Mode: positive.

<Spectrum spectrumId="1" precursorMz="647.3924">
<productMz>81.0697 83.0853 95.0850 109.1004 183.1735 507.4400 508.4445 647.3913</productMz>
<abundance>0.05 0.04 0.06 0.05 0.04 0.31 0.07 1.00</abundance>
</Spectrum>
Small ions: 109.1004 C8H13+, 95.0850 C7H11+, 83.0853 C6H11+, 81.0697 C6H9+. Tentative formulas, best first: C33H60O10P+ (score 0.13, explains 100%). Observed at 1111 s.

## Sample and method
Organism or sample type: Burkholderia
Instrument: impact
Strain: Burkholderia thailandensis E264
Medium: LB
Extract: ethyl acetate
Time: 48 h
Data set: Burkholderia trimethoprim LB
MassIVE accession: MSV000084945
